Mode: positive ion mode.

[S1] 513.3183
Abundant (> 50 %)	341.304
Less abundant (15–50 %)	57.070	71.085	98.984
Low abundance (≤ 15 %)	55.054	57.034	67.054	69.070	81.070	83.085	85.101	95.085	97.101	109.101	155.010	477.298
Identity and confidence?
Probably LPG 18:0, C24H49O9P, as [M+H]+. It comes off at 6.5 min.
Fragment ions: 57.034: C3H5O+; 57.070: C4H9+; 67.054: C5H7+; 71.085: C5H11+; 81.070: C6H9+; 85.101: C6H13+; 95.085: C7H11+; 98.984: H4O4P+; 109.101: C8H13+; 155.010: C3H8O5P+; 341.304: C21H41O3+; 477.298: C24H46O7P+ (2 H2O lost)

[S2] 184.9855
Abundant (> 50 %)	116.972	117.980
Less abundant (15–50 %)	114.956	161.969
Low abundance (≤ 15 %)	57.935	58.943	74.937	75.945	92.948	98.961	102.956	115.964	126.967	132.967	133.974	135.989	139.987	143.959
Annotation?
Likely inorganic or metal-containing ion. It comes off at 6.9 min.

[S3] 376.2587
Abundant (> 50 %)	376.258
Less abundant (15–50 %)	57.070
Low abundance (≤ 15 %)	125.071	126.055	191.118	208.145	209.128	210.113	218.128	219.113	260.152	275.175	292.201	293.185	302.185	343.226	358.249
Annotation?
[M+H]+ of C21H33N3O3, probably CC(C)(C)C(=O)Nc1cc(NC(=O)C(C)(C)C)cc(NC(=O)C(C)(C)C)c1. Class: Benzene and substituted derivatives. It comes off at 6.4 min.
Fragment ions: 57.070: C4H9+ from *C(C)(C)C; 125.071: C6H9N2O+; 126.055: C6H8NO2+; 208.145: C11H18N3O+; 209.128: C11H17N2O2+; 218.128: C12H16N3O+; 219.113: C12H15N2O2+; 275.175: C16H23N2O2+ from *c1cc(NC(=O)C(C)(C)C)cc(NC(=O)C(C)(C)C)c1; 292.201: C16H26N3O2+ from *Nc1cc(NC(=O)C(C)(C)C)cc(NC(=O)C(C)(C)C)c1; 293.185: C16H25N2O3+ (C5H9N lost); 302.185: C17H24N3O2+ (C4H10O lost); 376.258: precursor
Candidates for C21H33N3O3 [M+H]+, with the chance of each: CC(C)(C)C(=O)Nc1cc(NC(=O)C(C)(C)C)cc(NC(=O)C(C)(C)C)c1 (0.75); other (0.25)

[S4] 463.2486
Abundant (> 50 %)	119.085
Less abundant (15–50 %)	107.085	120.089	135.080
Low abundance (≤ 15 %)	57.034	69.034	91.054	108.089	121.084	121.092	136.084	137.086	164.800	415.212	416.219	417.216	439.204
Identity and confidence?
Small ions: 135.080 C9H11O+, 119.085 C9H11+, 107.085 C8H11+, 69.034 C4H5O+. It comes off at 6.7 min.

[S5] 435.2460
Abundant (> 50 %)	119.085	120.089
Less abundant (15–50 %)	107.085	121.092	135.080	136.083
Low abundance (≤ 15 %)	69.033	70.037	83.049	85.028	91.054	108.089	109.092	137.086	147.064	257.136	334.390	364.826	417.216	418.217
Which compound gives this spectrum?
Small ions: 135.080 C9H11O+, 119.085 C9H11+, 107.085 C8H11+, 91.054 C7H7+, 85.028 C4H5O2+, 69.033 C4H5O+. It comes off at 6.6 min.

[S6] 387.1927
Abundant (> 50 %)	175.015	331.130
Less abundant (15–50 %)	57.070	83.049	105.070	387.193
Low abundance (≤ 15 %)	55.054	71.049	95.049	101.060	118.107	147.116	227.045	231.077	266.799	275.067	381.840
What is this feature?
Tentative composition C21H27N2O5+. It comes off at 6.6 min.
Fragment ions: 57.070: C4H9+; 71.049: C4H7O+; 83.049: C5H7O+; 101.060: C5H9O2+; 105.070: C8H9+; 147.116: C11H15+; 331.130: C17H19N2O5+ (C4H8 lost); 387.193: precursor

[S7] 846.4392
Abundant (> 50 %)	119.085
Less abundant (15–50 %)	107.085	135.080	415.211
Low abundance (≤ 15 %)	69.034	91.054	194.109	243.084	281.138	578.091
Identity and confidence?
Small ions: 135.080 C9H11O+, 119.085 C9H11+, 107.085 C8H11+, 91.054 C7H7+, 69.034 C4H5O+. It comes off at 6.7 min.

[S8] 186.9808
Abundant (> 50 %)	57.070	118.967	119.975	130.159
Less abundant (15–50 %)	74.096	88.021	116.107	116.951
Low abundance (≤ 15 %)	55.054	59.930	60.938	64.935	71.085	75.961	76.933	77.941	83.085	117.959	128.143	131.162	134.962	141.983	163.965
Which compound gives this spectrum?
Likely inorganic or metal-containing ion. This scan alone may not settle the call. It comes off at 6.8 min.

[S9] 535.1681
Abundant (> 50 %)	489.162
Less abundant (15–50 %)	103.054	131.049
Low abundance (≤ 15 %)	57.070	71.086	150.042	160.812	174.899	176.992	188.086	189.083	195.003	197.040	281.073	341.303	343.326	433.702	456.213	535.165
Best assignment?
Tentatively CC(C)(C(=O)O)c1cc2cc(NC(=O)C3(c4ccc5c(c4)OC(F)(F)O5)CC3)c(F)cc2n1CC(O)CO (C26H25F3N2O7, [M+H]+). Class: Indoles and derivatives. It comes off at 6.5 min.
Fragment ions: 57.070: C4H9+; 103.054: C8H7+; 131.049: C9H7O+; 489.162: C25H24F3N2O5+ (CH2O2 lost); 535.165: precursor
Candidates for C26H25F3N2O7 [M+H]+, with the chance of each: CC(C)(C(=O)O)c1cc2cc(NC(=O)C3(c4ccc5c(c4)OC(F)(F)O5)CC3)c(F)cc2n1CC(O)CO (0.67); other (0.33)

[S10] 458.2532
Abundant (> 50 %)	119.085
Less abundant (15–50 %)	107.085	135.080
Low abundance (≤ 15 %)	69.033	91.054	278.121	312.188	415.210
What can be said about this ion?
Ranked ion formulas (unconfirmed): C26H36NO6+ (score 0.88, explains 87%). If C26H36NO6+: fragment formulas: 135.080 C9H11O+, 119.085 C9H11+, 107.085 C8H11+, 91.054 C7H7+, 69.033 C4H5O+. It comes off at 6.6 min.

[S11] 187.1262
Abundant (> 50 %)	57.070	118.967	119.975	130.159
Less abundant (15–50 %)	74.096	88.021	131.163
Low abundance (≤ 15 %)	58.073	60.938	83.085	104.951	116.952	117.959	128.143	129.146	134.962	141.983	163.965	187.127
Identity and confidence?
Tentative composition C9H19N2S+. This spectrum alone may not be enough to confirm it. It comes off at 7.0 min.

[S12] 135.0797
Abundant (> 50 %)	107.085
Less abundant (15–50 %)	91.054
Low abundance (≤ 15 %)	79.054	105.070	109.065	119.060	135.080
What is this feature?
C9H11O+; most likely C9H10O as [M+H]+. No structure assigned. Class: Benzene and substituted derivatives. It comes off at 6.6 min.
Fragment ions: 79.054: C6H7+ (C3H4O lost); 91.054: C7H7+ (C2H4O lost); 105.070: C8H9+ (CH2O lost); 107.085: C8H11+ (CO lost); 109.065: C7H9O+ (C2H2 lost); 135.080: precursor
Candidates for C9H10O [M+H]+, with the chance of each: 3,4-Dimethylbenzaldehyde, Cc1ccc(C=O)cc1C (0.15); 2,4-Dimethylbenzaldehyde, Cc1ccc(C=O)c(C)c1 (0.07); 3,5-Dimethylbenzaldehyde, Cc1cc(C)cc(C=O)c1 (0.04); other (0.74)

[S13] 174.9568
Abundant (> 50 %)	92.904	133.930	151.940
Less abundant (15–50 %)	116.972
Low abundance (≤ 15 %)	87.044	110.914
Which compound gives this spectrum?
Likely inorganic or metal-containing ion. It comes off at 6.5 min.

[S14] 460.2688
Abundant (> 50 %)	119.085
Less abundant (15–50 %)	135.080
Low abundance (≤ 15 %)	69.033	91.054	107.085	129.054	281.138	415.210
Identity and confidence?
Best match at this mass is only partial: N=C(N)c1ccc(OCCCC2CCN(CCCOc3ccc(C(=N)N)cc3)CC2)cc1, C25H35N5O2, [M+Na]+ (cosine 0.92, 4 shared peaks). Ranked ion formulas (unconfirmed): C26H38NO6+ (score 0.87, explains 100%). If C26H38NO6+: fragments: 415.210 C24H31O6+, 135.080 C9H11O+, 119.085 C9H11+, 107.085 C8H11+, 69.033 C4H5O+. It comes off at 6.6 min.

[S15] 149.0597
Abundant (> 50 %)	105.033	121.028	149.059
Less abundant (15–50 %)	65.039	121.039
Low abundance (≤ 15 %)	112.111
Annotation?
C9H9O2+; most likely C9H8O2 as [M+H]+. No structure assigned. It comes off at 7.0 min.
Fragment ions: 65.039: C5H5+ (C4H4O2 lost); 105.033: C7H5O+ (C2H4O lost); 121.028: C7H5O2+ (C2H4 lost); 149.059: precursor
Candidates for C9H8O2 [M+H]+, with the chance of each: 5-(furan-3-yl)pent-4-en-2-yn-1-ol, OCC#CC=Cc1ccoc1 (0.22); 2H-1,5-benzodioxepine, C1=COc2ccccc2OC1 (0.12); Vinyl benzoate, C=COC(=O)c1ccccc1 (0.10); other (0.56)

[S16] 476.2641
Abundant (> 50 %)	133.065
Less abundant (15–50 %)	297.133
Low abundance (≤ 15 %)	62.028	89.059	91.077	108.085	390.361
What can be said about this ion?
Tentative composition C26H38NO7+. It comes off at 6.5 min.
Fragment ions: 133.065: C9H9O+; 297.133: C15H21O6+

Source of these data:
Species: Homo sapiens
Instrument: Q Exactive
Clinical group: cystic fibrosis
Dataset: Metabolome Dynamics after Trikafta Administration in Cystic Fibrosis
